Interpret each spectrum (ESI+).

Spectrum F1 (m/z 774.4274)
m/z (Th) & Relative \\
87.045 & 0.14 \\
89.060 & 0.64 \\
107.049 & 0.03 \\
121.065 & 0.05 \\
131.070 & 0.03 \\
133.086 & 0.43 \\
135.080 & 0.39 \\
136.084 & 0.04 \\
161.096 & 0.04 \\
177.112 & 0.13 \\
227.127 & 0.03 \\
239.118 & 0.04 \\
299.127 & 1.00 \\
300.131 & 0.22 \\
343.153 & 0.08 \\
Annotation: By mass alone: 89.060 C4H9O2+, 87.045 C4H7O2+. Possible markers: 89.060 (polyethylene glycol unit). No confident formula. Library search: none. Elutes at 4.4 min.

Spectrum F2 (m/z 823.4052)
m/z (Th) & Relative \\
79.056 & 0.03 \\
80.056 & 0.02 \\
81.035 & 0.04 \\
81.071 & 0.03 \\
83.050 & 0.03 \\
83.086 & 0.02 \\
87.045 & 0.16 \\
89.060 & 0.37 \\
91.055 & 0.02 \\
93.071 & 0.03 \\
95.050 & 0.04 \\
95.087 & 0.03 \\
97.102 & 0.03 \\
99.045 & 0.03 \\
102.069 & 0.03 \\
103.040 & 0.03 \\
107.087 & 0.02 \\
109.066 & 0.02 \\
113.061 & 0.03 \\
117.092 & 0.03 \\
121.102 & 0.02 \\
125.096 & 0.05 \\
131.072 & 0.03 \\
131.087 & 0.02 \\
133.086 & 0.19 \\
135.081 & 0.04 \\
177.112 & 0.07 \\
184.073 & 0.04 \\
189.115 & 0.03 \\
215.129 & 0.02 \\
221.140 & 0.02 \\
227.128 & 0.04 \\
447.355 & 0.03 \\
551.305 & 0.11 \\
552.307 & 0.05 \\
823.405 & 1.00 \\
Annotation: By mass alone: 135.081 C9H11O+, 125.096 C8H13O+, 89.060 C4H9O2+, 87.045 C4H7O2+. Possible markers: 89.060 (polyethylene glycol unit). No confident formula. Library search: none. Elutes at 4.4 min.

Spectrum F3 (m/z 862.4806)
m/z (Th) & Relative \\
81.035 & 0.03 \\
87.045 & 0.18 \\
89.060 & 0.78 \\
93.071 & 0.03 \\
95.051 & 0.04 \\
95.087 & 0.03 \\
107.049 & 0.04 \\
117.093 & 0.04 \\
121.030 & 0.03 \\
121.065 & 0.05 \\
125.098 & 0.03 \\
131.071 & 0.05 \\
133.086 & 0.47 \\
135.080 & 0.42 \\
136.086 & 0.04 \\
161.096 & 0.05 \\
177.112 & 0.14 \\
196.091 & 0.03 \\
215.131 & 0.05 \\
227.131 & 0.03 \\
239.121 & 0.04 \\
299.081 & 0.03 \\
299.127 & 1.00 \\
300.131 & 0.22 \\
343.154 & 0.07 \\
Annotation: By mass alone: 89.060 C4H9O2+, 87.045 C4H7O2+. Possible markers: 89.060 (polyethylene glycol unit). No confident formula. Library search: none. Elutes at 4.4 min.

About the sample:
Source given for the study: environmental samples
MS platform: Q Exactive
Sample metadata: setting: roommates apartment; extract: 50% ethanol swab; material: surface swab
Dataset: MS Human Habitat Group 4
Keywords: Room, floor, furniture, environment
Accession: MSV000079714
